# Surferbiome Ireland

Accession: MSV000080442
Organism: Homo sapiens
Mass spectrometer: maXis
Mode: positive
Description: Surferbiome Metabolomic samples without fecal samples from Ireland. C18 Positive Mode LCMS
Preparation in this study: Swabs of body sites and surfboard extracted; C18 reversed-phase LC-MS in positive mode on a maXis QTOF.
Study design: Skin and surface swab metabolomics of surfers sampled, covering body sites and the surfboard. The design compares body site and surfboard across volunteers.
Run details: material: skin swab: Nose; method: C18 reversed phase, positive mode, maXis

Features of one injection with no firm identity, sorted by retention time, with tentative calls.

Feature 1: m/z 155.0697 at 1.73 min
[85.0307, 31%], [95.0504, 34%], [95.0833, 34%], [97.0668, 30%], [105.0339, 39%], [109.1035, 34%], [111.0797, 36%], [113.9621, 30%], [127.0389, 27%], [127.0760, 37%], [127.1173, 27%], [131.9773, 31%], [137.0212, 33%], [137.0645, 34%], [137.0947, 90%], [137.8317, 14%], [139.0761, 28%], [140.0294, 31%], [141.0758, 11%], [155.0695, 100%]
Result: Ion formula probably C8H11O3+. This scan alone may not settle the call. Some main peaks are unassigned, so the spectrum may be mixed.

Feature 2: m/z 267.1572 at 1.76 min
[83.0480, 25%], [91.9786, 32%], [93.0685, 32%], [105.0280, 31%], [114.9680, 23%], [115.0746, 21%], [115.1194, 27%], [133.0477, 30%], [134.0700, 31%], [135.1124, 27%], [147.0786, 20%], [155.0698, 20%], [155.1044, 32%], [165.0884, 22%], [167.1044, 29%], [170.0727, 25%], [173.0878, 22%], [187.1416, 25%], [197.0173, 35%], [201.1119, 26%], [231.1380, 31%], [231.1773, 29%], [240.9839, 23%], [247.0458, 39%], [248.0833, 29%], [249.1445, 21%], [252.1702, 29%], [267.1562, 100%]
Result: Ion formula probably C13H24NaO4+. This scan alone may not settle the call.

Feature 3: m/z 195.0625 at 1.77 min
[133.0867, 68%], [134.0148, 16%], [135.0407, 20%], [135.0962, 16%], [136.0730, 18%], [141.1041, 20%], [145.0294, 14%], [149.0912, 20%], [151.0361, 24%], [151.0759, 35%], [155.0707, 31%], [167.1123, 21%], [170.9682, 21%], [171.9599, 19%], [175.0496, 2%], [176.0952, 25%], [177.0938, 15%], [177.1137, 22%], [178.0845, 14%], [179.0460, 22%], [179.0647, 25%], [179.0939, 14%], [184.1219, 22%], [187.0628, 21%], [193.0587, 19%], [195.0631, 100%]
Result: Ion formula probably C8H12NaO4+. This ion alone may not settle the call. Some main peaks are unassigned, so the spectrum may be mixed.

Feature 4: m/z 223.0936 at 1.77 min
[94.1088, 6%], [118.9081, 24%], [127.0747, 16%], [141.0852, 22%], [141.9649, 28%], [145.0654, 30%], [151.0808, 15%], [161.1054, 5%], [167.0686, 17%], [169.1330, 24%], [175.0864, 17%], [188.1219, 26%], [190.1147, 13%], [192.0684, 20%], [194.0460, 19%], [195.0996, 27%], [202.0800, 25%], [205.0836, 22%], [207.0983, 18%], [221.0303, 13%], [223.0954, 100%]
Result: Ion formula probably C10H16NaO4+. This scan alone may not settle the call.

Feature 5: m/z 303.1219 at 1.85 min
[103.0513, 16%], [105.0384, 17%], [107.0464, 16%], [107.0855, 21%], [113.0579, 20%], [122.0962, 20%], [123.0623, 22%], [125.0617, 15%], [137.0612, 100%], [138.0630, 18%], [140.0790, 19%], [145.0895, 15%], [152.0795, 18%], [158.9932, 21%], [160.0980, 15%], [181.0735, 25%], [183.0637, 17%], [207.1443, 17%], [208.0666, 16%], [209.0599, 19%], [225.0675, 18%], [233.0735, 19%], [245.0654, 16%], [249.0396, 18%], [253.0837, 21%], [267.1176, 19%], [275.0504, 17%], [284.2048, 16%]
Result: Ion formula probably C17H19O5+. This scan alone may not settle the call. Some main peaks are unassigned, so the spectrum may be mixed.

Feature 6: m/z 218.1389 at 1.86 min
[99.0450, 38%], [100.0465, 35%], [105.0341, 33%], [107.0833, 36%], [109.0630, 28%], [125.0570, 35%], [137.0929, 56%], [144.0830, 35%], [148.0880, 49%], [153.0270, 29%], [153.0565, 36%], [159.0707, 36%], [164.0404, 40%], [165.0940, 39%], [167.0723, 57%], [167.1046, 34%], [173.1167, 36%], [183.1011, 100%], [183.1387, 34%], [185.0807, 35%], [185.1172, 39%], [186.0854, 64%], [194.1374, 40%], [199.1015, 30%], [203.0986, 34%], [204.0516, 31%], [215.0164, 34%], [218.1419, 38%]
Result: Ion formula C10H20NO4+; adduct and structure open. Some main peaks are unassigned, so the spectrum may be mixed.

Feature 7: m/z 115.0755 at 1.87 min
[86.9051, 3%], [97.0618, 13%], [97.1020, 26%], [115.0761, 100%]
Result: Likely formula C6H10O2 ([M+H]+, ion C6H11O2+).

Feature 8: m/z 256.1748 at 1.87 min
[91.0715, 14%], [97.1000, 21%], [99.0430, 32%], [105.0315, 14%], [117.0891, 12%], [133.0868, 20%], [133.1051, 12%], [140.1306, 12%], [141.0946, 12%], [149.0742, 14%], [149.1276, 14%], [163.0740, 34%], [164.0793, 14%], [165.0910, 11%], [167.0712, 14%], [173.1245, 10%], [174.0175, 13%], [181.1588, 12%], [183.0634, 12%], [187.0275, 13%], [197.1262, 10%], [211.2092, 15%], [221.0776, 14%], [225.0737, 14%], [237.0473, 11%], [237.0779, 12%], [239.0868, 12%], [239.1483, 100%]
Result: Neutral losses: NH3 to 239.1483. Low-mass fragments fit 149.1276 C6H17N2O2+.

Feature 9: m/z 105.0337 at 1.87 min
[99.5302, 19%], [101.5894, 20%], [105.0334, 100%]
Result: Ion formula C7H5O+; adduct and structure open. This scan alone may not settle the call.

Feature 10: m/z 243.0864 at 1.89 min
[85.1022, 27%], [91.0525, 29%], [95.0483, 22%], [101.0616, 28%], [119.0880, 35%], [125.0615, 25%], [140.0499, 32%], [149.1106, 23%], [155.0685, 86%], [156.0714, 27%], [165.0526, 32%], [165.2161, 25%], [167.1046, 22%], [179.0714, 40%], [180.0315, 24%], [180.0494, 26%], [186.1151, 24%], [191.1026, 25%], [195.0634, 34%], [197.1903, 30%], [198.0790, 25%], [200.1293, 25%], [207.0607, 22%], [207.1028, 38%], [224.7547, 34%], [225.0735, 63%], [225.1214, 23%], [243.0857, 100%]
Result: Ion formula probably C11H15O6+. Some main peaks are unassigned, so the spectrum may be mixed.

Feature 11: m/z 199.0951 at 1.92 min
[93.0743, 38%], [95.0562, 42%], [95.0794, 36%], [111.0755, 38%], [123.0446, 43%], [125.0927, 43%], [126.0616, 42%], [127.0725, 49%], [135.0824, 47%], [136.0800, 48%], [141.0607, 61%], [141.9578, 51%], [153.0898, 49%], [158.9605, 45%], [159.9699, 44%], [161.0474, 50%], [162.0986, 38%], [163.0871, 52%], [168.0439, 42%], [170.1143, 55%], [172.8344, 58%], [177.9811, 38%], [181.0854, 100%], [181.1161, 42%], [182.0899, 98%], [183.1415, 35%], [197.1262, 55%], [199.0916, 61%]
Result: Neutral losses: CH2O2 to 153.0898. Low-mass fragments fit 123.0446 C7H7O2+.

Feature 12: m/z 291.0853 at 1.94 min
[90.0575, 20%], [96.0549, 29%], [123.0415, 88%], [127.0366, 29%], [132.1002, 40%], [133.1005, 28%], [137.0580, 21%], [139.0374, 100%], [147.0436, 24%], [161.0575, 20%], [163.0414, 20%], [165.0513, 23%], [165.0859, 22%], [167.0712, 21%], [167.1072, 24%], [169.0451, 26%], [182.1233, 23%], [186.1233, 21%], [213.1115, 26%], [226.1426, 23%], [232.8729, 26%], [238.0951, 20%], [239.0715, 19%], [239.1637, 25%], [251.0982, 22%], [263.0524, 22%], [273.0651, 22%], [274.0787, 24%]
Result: Ion formula probably C15H15O6+. This scan alone may not settle the call. Some main peaks are unassigned, so the spectrum may be mixed.

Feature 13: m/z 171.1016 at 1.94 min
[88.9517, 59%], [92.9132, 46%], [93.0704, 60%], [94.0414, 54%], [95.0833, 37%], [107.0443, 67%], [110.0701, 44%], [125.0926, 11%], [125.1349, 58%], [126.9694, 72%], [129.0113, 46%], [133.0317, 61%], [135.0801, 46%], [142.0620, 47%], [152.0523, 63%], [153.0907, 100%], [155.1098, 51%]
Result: Neutral losses: H2O to 153.0907, 2 H2O to 135.0801. Low-mass fragments fit 93.0704 C7H9+.

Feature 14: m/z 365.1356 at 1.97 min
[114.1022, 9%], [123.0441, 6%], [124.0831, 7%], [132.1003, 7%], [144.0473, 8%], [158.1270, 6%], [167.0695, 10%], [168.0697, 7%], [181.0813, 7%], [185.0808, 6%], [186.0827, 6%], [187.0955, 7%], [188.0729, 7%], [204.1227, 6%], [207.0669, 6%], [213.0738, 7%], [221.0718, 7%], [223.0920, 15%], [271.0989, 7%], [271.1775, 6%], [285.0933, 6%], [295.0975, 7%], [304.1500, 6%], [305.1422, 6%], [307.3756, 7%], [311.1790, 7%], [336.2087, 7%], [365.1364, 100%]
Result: Ion formula probably C20H22NaO5+. This ion alone may not settle the call.

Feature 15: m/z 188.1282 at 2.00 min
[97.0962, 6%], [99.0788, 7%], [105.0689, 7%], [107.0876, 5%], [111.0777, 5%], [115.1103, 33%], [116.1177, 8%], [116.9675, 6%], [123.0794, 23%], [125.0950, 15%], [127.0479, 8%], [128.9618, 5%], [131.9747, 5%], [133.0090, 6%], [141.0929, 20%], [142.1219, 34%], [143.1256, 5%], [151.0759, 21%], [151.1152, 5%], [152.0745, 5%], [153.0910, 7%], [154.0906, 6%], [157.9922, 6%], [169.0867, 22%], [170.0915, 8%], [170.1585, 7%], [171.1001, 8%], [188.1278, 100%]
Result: Ion formula C9H18NO3+; adduct and structure open. This scan alone may not settle the call.
